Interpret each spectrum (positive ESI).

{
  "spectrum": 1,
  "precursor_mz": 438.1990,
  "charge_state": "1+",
  "peak_list": [[166.061, 100, "C7H8N3O2+"], [110.072, 51, "C5H8N3+"], [86.097, 28, "C5H12N+"], [279.145, 15, "C13H19N4O3+"], [261.135, 15, "C13H17N4O2+"], [251.150, 12, "C12H19N4O2+"], [84.081, 10, "C5H10N+"], [210.052, 10, "C8H8N3O4+"], [167.065, 9], [138.067, 7, "C6H8N3O+"], [70.065, 7, "C4H8N+"], [429.761, 5], [331.672, 5], [81.034, 5, "C5H5O+"], [116.071, 5, "C5H10NO2+"], [129.102, 5, "C6H13N2O+"], [156.102, 5, "C8H14NO2+"], [224.131, 4], [72.081, 4, "C4H10N+"], [375.943, 4], [140.908, 4], [286.358, 4], [68.911, 4], [149.843, 4], [52.934, 4]]
}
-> Ion C19H28N5O7+, likely [M+H]+ of C19H27N5O7; structure open. (p = 0.84). Observed at 2.3 min.

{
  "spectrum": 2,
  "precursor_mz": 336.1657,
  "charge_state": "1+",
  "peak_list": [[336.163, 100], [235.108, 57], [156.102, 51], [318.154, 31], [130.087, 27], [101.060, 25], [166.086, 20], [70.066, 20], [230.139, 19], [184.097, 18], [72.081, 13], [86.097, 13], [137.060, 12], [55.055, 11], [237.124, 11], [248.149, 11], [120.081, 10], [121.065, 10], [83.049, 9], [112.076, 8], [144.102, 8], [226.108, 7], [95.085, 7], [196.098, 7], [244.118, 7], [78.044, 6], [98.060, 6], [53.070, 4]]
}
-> Neutral losses: H2O to 318.154, C6H12O6 to 156.102. Fragments with one fitting formula: 156.102 C8H14NO2+, 144.102 C7H14NO2+, 130.087 C6H12NO2+, 121.065 C8H9O+, 120.081 C8H10N+, 112.076 C6H10NO+, 101.060 C5H9O2+, 95.085 C7H11+, 86.097 C5H12N+, 83.049 C5H7O+, 72.081 C4H10N+, 70.066 C4H8N+, 55.055 C4H7+. Commonly read as 120.081 (phenylalanine immonium), 86.097 (leucine or isoleucine immonium), 70.066 (proline immonium), though other structures fit. Observed at 2.3 min.

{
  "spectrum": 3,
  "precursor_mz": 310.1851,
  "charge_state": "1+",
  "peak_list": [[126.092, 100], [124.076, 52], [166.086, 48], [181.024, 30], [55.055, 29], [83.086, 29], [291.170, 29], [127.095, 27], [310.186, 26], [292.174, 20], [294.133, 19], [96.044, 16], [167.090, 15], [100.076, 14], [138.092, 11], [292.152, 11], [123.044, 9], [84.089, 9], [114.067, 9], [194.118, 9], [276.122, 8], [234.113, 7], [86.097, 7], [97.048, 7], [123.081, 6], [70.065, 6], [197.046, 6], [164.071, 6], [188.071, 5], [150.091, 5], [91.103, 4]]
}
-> Formula candidates: C13H28NO7+ (score 0.48, explains 60%). Fragments with one fitting formula: 138.092 C8H12NO+, 126.092 C7H12NO+, 124.076 C7H10NO+, 123.081 C8H11O+, 123.044 C7H7O2+, 114.067 C4H8N3O+, 100.076 C5H10NO+, 96.044 C5H6NO+, 86.097 C5H12N+, 83.086 C6H11+, 70.065 C4H8N+, 55.055 C4H7+. Observed at 2.9 min.

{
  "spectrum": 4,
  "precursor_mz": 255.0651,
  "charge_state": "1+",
  "peak_list": [[167.086, 100, "C13H11+"], [255.065, 62, "precursor"], [168.089, 5], [199.076, 3], [123.044, 2], [137.024, 2]]
}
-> [M+H]+ of C15H10O4; a weak lead is Daidzein, O=c1c(-c2ccc(O)cc2)coc2cc(O)ccc12 or something close to it. (p = 0.63). Observed at 3.4 min.
Candidates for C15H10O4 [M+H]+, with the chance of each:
  Daidzein, O=c1c(-c2ccc(O)cc2)coc2cc(O)ccc12, p=38%
  Hispidol, O=C1C(=Cc2ccc(O)cc2)Oc2cc(O)ccc21, p=11%
  O=C1C(=Cc2ccccc2O)Oc2cc(O)ccc21, p=4%
  O=C1C(=Cc2ccccc2O)Oc2ccc(O)cc21, p=3%
  other, p=44%

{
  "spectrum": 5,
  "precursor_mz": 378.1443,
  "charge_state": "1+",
  "peak_list": [[256.108, 100, "C14H14N3O2+"], [268.108, 76, "C15H14N3O2+"], [123.044, 76, "C7H7O2+"], [250.086, 50, "C16H12NO2+"], [238.086, 47, "C15H12NO2+"], [234.091, 18, "C16H12NO+"], [257.112, 17], [225.066, 16, "C13H9N2O2+"], [378.145, 15, "precursor"], [130.066, 14, "C9H8N+"], [290.081, 14, "C18H12NO3+"], [252.102, 13, "C16H14NO2+"], [251.093, 13], [169.076, 13, "C11H9N2+"], [269.112, 12], [239.090, 10], [197.072, 9, "C12H9N2O+"], [185.071, 9, "C11H9N2O+"], [233.083, 9], [240.113, 8, "C14H14N3O+"], [72.081, 8, "C4H10N+"], [232.076, 7, "C16H10NO+"], [99.055, 6, "C4H7N2O+"], [183.092, 6, "C12H11N2+"], [91.888, 5], [89.107, 5], [124.076, 5, "C7H10NO+"], [181.077, 4, "C12H9N2+"], [262.086, 4, "C17H12NO2+"], [69.034, 4, "C4H5O+"], [291.085, 4], [124.048, 4], [121.101, 4], [171.092, 4], [254.103, 3], [95.086, 3]]
}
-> [M+H]+ of C21H19N3O4; probably CN1CC(=O)N2C(Cc3c([nH]c4ccccc34)C2c2ccc(O)c(O)c2)C1=O or a near isomer. (p = 0.74). Observed at 3.4 min.
Candidates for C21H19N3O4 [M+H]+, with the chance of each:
  CN1CC(=O)N2C(Cc3c([nH]c4ccccc34)C2c2ccc(O)c(O)c2)C1=O, p=74%
  other, p=26%

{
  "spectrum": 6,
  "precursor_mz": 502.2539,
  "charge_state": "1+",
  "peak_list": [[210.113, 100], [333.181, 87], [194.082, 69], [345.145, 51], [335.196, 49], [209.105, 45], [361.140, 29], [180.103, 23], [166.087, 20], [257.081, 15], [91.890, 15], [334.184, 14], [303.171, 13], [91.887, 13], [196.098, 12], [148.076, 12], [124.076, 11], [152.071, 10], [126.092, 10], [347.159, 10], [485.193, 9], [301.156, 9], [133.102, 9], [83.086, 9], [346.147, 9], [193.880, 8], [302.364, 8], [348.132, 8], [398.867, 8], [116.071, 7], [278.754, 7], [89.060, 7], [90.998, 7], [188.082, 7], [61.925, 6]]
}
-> Fragments with one fitting formula: 166.087 C9H12NO2+, 152.071 C8H10NO2+, 126.092 C7H12NO+, 124.076 C7H10NO+, 116.071 C5H10NO2+, 89.060 C4H9O2+, 83.086 C6H11+. Observed at 3.4 min.

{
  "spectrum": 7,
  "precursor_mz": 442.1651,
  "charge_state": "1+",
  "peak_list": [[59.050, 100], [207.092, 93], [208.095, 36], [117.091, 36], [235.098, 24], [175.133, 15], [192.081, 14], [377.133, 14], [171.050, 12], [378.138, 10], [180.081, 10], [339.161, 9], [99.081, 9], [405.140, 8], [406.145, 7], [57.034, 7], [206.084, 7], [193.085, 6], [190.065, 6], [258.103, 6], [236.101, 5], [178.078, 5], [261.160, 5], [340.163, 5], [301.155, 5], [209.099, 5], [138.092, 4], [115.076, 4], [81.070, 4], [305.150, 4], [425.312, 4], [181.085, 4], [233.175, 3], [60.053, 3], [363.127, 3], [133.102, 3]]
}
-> Fragments with one fitting formula: 117.091 C6H13O2+, 99.081 C6H11O+, 59.050 C3H7O+, 57.034 C3H5O+. Observed at 3.7 min.

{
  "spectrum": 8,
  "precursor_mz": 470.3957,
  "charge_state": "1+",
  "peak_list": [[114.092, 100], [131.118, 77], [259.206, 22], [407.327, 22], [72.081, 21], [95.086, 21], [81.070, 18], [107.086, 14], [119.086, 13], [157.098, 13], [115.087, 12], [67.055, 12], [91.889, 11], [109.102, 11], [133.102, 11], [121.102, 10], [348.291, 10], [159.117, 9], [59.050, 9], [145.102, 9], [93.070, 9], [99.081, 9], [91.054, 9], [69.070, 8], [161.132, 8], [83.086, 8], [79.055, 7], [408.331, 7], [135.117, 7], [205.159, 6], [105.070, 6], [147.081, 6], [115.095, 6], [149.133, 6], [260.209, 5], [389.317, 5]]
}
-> Formula candidates: C26H52N3O4+ (score 0.66, explains 87%). If right, neutral C26H51N3O4, [M+H]+. If C26H52N3O4+: fragment formulas: 407.327 C24H43N2O3+, 389.317 C24H41N2O2+, 205.159 C14H21O+, 161.132 C12H17+, 159.117 C12H15+, 157.098 C7H13N2O2+, 149.133 C11H17+, 147.081 C10H11O+, 145.102 C11H13+, 135.117 C10H15+, 133.102 C10H13+, 131.118 C6H15N2O+, 121.102 C9H13+, 119.086 C9H11+, 115.087 C5H11N2O+, 114.092 C6H12NO+, 109.102 C8H13+, 107.086 C8H11+, 105.070 C8H9+, 99.081 C6H11O+, 95.086 C7H11+, 93.070 C7H9+, 91.054 C7H7+, 83.086 C6H11+, 81.070 C6H9+, 79.055 C6H7+, 72.081 C4H10N+, 69.070 C5H9+, 67.055 C5H7+, 59.050 C3H7O+. Observed at 4.5 min.

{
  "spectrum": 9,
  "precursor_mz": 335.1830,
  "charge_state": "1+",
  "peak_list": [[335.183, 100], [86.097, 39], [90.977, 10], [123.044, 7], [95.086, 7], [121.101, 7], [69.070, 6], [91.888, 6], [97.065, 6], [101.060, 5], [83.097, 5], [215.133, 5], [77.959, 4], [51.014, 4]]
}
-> Fragments with one fitting formula: 123.044 C7H7O2+, 121.101 C9H13+, 101.060 C5H9O2+, 97.065 C6H9O+, 95.086 C7H11+, 86.097 C5H12N+, 69.070 C5H9+. Commonly read as 86.097 (leucine or isoleucine immonium), though other structures fit. Observed at 4.7 min.

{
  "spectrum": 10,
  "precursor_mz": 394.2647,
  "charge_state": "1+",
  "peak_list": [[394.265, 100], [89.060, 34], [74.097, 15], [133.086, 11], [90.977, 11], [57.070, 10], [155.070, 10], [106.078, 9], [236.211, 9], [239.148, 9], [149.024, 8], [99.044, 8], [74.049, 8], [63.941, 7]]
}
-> Fragments with one fitting formula: 155.070 C8H11O3+, 133.086 C6H13O3+, 99.044 C5H7O2+, 89.060 C4H9O2+, 74.097 C4H12N+, 57.070 C4H9+. Commonly read as 133.086 (polyethylene glycol unit), 89.060 (polyethylene glycol unit), though other structures fit. Observed at 5.5 min.

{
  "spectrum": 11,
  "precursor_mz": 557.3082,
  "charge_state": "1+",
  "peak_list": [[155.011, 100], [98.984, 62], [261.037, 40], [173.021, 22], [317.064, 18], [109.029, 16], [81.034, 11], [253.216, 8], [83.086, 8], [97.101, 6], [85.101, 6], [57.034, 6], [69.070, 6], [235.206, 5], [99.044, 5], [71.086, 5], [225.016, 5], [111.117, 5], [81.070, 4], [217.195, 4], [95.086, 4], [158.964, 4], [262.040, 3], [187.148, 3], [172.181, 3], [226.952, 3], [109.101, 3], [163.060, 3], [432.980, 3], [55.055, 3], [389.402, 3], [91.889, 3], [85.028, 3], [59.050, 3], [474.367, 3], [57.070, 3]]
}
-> Formula candidates: C25H50O11P+ (score 0.37, explains 100%); C30H46NaO8+ (score 0.17, explains 100%). Fragments with one fitting formula: 109.029 C6H5O2+, 97.101 C7H13+, 85.101 C6H13+, 83.086 C6H11+, 81.034 C5H5O+, 69.070 C5H9+, 57.034 C3H5O+. Observed at 5.5 min.

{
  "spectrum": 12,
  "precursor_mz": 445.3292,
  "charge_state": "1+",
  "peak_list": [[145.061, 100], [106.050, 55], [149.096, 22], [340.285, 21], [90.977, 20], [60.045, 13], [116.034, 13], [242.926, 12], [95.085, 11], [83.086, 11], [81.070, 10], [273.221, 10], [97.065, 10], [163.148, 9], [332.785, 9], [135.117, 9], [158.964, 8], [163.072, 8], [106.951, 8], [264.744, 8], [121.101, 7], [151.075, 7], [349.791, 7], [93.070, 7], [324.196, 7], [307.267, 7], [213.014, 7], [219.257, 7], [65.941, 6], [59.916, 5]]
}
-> Fragments with one fitting formula: 163.148 C12H19+, 149.096 C10H13O+, 145.061 C5H9N2O3+, 135.117 C10H15+, 121.101 C9H13+, 116.034 C4H6NO3+, 106.050 C3H8NO3+, 97.065 C6H9O+, 95.085 C7H11+, 93.070 C7H9+, 83.086 C6H11+, 81.070 C6H9+, 60.045 C2H6NO+. Observed at 5.7 min.

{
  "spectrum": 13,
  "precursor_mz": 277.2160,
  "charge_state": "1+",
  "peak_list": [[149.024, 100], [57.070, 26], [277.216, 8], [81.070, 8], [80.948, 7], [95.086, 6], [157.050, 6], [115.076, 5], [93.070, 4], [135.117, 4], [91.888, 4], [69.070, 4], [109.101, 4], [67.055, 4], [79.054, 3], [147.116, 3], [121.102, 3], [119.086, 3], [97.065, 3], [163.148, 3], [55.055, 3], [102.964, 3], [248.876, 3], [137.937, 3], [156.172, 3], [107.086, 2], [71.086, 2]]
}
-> The ion is C18H29O2+. Much of the strong signal is not assigned to this ion. Observed at 5.7 min.

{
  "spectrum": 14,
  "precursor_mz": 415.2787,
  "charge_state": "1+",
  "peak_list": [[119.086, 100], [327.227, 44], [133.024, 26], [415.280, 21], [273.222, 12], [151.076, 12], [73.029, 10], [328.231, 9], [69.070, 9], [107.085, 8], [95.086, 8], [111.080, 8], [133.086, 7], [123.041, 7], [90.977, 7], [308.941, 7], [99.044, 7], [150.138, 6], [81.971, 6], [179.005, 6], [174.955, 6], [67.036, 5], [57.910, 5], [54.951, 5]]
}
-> Fragments with one fitting formula: 151.076 C9H11O2+, 133.086 C6H13O3+, 119.086 C9H11+, 111.080 C7H11O+, 107.085 C8H11+, 99.044 C5H7O2+, 95.086 C7H11+, 73.029 C3H5O2+, 69.070 C5H9+. Observed at 7.1 min.
